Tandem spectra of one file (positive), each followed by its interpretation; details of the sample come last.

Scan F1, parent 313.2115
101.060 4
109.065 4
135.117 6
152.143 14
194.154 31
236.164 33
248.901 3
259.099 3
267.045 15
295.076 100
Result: Best ion formula, uncertain: C16H29N2O4+. A better scan would help confirm this. RT 3.8 min.

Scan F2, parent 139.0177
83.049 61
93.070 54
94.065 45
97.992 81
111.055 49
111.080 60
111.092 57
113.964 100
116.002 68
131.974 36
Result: Unknown. RT 3.8 min.

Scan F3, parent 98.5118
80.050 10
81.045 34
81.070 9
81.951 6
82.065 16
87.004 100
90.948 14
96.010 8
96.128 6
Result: No confident match or formula. RT 3.8 min.

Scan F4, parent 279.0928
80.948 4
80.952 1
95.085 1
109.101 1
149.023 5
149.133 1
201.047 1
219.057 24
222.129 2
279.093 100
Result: Best ion formula, uncertain: C18H16OP+. RT 3.8 min.

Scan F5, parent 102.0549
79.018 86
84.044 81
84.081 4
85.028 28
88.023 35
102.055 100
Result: Ion C4H8NO2+, likely [M+H]+ of C4H7NO2; structure open. RT 3.9 min.

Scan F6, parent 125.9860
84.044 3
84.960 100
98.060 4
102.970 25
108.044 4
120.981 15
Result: Likely calcium adduct ion: CaC3H4NO2+. RT 3.9 min.

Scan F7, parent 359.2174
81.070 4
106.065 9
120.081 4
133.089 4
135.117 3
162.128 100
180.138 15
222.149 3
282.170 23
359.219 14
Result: Best ion formula, uncertain: C17H31N2O6+. This ion alone may not settle the call. RT 3.9 min.
Fragment ions: 106.065: C7H8N+; 162.128: C11H16N+ (C6H15NO6 lost); 180.138: C11H18NO+ (C6H13NO5 lost); 282.170: C15H24NO4+ (C2H7NO2 lost); 359.219: C17H31N2O6+ precursor

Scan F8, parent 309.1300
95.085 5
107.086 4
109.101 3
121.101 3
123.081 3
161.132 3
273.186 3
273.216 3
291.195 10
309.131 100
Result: Ion C14H22NaO6+, likely [M+Na]+ of C14H22O6; structure open. This ion alone may not settle the call. RT 4.0 min.
Fragment ions: 95.085: C7H11+; 107.086: C8H11+; 109.101: C8H13+; 121.101: C9H13+ (C5H9NaO6 lost); 123.081: C8H11O+ (C6H11NaO5 lost); 161.132: C12H17+ (C2H5NaO6 lost); 309.131: C14H22NaO6+ precursor

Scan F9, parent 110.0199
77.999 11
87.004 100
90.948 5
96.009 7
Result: Likely magnesium adduct ion: MgC2H4N3O+. A better scan would help confirm this. RT 4.0 min.

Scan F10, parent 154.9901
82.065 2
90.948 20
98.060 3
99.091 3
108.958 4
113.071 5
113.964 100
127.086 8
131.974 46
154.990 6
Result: Likely inorganic or metal-containing ion. RT 4.1 min.

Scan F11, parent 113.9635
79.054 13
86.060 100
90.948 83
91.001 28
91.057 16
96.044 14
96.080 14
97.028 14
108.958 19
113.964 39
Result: No confident match or formula. RT 4.1 min.

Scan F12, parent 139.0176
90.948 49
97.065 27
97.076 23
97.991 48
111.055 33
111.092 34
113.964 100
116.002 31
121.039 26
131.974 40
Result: Likely inorganic or metal-containing ion. A better scan would help confirm this. RT 4.1 min.

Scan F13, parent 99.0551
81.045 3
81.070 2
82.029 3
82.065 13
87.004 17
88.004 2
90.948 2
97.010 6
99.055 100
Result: Ion C4H7N2O+, likely [M+H]+ of C4H6N2O; structure open. RT 4.2 min.

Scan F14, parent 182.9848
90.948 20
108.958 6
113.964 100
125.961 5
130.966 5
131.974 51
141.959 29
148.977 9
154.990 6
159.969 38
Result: Likely inorganic or metal-containing ion. RT 4.2 min.

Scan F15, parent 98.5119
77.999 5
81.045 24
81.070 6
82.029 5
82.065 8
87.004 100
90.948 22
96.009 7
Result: Unknown. RT 4.2 min.

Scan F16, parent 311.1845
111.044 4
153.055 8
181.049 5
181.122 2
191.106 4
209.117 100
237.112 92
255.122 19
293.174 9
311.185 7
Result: Best ion formula, uncertain: C17H27O5+. RT 4.2 min.
Fragment ions: 153.055: C8H9O3+ (C9H18O2 lost); 181.049: C9H9O4+ (C8H18O lost); 191.106: C12H15O2+ (C5H12O3 lost); 209.117: C12H17O3+ (C5H10O2 lost); 237.112: C13H17O4+ (C4H10O lost); 255.122: C13H19O5+ (C4H8 lost); 293.174: C17H25O4+ (H2O lost); 311.185: C17H27O5+ precursor

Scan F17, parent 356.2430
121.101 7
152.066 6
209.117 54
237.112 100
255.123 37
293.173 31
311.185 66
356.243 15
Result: Ion C19H34NO5+, likely [M+NH4]+ of C19H30O5; structure open. RT 4.2 min.
Fragment ions: 121.101: C9H13+; 209.117: C12H17O3+ (C7H17NO2 lost); 255.123: C13H19O5+ (C6H15N lost); 293.173: C17H25O4+ (C2H9NO lost); 311.185: C17H27O5+ (C2H7N lost); 356.243: C19H34NO5+ precursor

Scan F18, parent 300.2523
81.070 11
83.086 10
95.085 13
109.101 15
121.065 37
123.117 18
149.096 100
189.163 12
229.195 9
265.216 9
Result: Ion C17H34NO3+, likely [M+NH4]+ of C17H30O3; structure open. RT 4.2 min.
Fragment ions: 81.070: C6H9+; 83.086: C6H11+; 95.085: C7H11+; 109.101: C8H13+ (C9H21NO3 lost); 121.065: C8H9O+ (C9H25NO2 lost); 123.117: C9H15+ (C8H19NO3 lost); 149.096: C10H13O+ (C7H21NO2 lost); 189.163: C14H21+ (C3H13NO3 lost); 229.195: C17H25+ (H9NO3 lost); 265.216: C17H29O2+ (H2O + NH3 lost)

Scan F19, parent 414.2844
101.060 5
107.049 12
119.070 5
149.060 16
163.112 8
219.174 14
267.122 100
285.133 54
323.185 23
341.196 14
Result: Composition C22H40NO6+; not identified further. Much of the strong signal is not assigned to this ion. RT 4.3 min.

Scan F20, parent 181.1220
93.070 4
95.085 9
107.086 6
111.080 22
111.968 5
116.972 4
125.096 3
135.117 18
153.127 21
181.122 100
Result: Ion C11H17O2+, likely [M+H]+ of C11H16O2; structure open. RT 4.3 min.
Fragment ions: 93.070: C7H9+ (C4H8O2 lost); 95.085: C7H11+ (C4H6O2 lost); 107.086: C8H11+ (C3H6O2 lost); 111.080: C7H11O+ (C4H6O lost); 125.096: C8H13O+ (C3H4O lost); 135.117: C10H15+ (CH2O2 lost); 153.127: C10H17O+ (CO lost); 181.122: C11H17O2+ precursor

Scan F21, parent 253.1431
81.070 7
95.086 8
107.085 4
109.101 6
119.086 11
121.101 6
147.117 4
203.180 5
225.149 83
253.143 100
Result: Ion C14H21O4+, likely [M+H]+ of C14H20O4; structure open. RT 4.3 min.
Fragment ions: 81.070: C6H9+ (C8H12O4 lost); 95.086: C7H11+ (C7H10O4 lost); 107.085: C8H11+ (C6H10O4 lost); 109.101: C8H13+ (C6H8O4 lost); 119.086: C9H11+ (C5H10O4 lost); 121.101: C9H13+ (C5H8O4 lost); 147.117: C11H15+ (C3H6O4 lost); 225.149: C13H21O3+ (CO lost); 253.143: C14H21O4+ precursor

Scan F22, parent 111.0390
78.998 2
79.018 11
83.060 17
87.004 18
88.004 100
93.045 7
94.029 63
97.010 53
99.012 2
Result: Unassigned. RT 4.3 min.

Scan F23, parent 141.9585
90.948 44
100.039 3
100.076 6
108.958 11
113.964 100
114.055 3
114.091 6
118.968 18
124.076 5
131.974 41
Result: Likely iron adduct ion: FeC3H4NO2+. RT 4.4 min.

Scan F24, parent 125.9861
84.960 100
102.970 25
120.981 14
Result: Likely calcium adduct ion: CaC3H4NO2+. RT 4.4 min.

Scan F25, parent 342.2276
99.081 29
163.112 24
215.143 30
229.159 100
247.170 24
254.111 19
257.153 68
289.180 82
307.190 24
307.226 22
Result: Ion C18H32NO5+, likely [M+NH4]+ of C18H28O5; structure open. A better scan would help confirm this. RT 4.4 min.
Fragment ions: 99.081: C6H11O+; 163.112: C11H15O+ (C7H17NO4 lost); 215.143: C15H19O+ (C3H13NO4 lost); 229.159: C16H21O+ (C2H11NO4 lost); 247.170: C16H23O2+ (C2H9NO3 lost); 257.153: C17H21O2+ (CH11NO3 lost); 289.180: C18H25O3+ (2 H2O + NH3 lost); 307.190: C18H27O4+ (H2O + NH3 lost)
Structure candidates for C18H28O5 [M+NH4]+, most likely first: 0.11 CC=C(C)C1CC=C(C)C(O)CC(=O)CC(OC)C(C)C(=O)O1; 0.89 other

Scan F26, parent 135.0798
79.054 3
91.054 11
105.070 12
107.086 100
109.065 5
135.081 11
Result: Ion C9H11O+, likely [M+H]+ of C9H10O; structure open. Likely class: Benzene and substituted derivatives. RT 4.5 min.
Fragment ions: 91.054: C7H7+ (C2H4O lost); 105.070: C8H9+ (CH2O lost); 107.086: C8H11+ (CO lost); 109.065: C7H9O+ (C2H2 lost); 135.081: C9H11O+ precursor
Structure candidates for C9H10O [M+H]+, most likely first: 0.15 3,4-Dimethylbenzaldehyde, Cc1ccc(C=O)cc1C; 0.07 2,4-Dimethylbenzaldehyde, Cc1ccc(C=O)c(C)c1; 0.04 3,5-Dimethylbenzaldehyde, Cc1cc(C)cc(C=O)c1; 0.74 other

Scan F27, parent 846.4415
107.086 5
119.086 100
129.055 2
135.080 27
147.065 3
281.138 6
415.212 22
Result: Best ion formula, uncertain: C48H64NO12+. This ion alone may not settle the call. RT 4.5 min.
Fragment ions: 107.086: C8H11+; 119.086: C9H11+; 135.080: C9H11O+; 281.138: C15H21O5+; 415.212: C24H31O6+

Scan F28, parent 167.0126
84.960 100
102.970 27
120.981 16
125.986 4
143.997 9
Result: Likely inorganic or metal-containing ion. RT 4.5 min.

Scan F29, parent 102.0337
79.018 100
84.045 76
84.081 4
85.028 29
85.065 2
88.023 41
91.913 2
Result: No confident match or formula. RT 4.5 min.

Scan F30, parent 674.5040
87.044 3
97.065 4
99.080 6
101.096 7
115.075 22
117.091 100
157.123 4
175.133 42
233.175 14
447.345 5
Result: [M+NH4]+ of C33H68O12, probably PPG (11), CC(O)COC(C)COC(C)COC(C)COC(C)COC(C)COC(C)COC(C)COC(C)COC(C)COC(C)CO. Likely class: Organooxygen compounds. RT 4.6 min.
Fragment ions: 99.080: C6H11O+; 101.096: C6H13O+; 115.075: C6H11O2+; 117.091: C6H13O2+; 175.133: C9H19O3+; 233.175: C12H25O4+
Structure candidates for C33H68O12 [M+NH4]+, most likely first: 0.71 PPG (11), CC(O)COC(C)COC(C)COC(C)COC(C)COC(C)COC(C)COC(C)COC(C)COC(C)COC(C)CO; 0.29 other

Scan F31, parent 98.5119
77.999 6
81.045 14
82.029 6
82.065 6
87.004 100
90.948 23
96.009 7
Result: No annotation. RT 4.6 min.

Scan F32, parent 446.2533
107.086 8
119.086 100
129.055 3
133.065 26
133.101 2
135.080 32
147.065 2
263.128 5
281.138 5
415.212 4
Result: Ion C25H36NO6+, likely [M+NH4]+ of C25H32O6; structure open. RT 4.7 min.
Fragment ions: 107.086: C8H11+; 119.086: C9H11+; 133.065: C9H9O+; 135.080: C9H11O+; 263.128: C15H19O4+ (C10H17NO2 lost); 281.138: C15H21O5+ (C10H15NO lost); 415.212: C24H31O6+ (CH5N lost)
Structure candidates for C25H32O6 [M+NH4]+, most likely first: 0.13 Cc1ccc(C2OC(C(O)CO)C3OC(c4ccc(C)c(C)c4)OC(C)C3O2)cc1C; 0.09 Cc1ccc(C2OC3COC(c4ccc(C(C)C)cc4)OC3C(C(O)CO)O2)cc1C; 0.05 Cc1ccc(C2OCC3OC(c4ccc(C(C)C)cc4)OC(C(O)CO)C3O2)cc1C; 0.73 other

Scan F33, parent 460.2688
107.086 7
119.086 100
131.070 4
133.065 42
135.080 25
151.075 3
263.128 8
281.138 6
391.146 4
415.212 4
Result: [M+Na]+ of C25H35N5O2; best candidate, uncertain: N=C(N)c1ccc(OCCCC2CCN(CCCOc3ccc(C(=N)N)cc3)CC2)cc1. A better scan would help confirm this. RT 4.7 min.
Fragment ions: 107.086: C8H11+; 119.086: C9H11+; 133.065: C9H9O+; 135.080: C9H11O+
Structure candidates for C25H35N5O2 [M+Na]+, most likely first: 0.58 N=C(N)c1ccc(OCCCC2CCN(CCCOc3ccc(C(=N)N)cc3)CC2)cc1; 0.42 other

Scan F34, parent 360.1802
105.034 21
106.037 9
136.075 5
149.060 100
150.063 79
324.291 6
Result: Best ion formula, uncertain: C20H26NO5+. RT 4.7 min.
Fragment ions: 105.034: C7H5O+; 136.075: C8H10NO+; 149.060: C9H9O2+

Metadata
Species: Homo sapiens
Acquired on: Q Exactive
Clinical group: no disease reported
Material: tooth powder
Extract: methanol-water (1:1)
Method: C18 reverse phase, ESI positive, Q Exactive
Study: phase2 1000 teeth
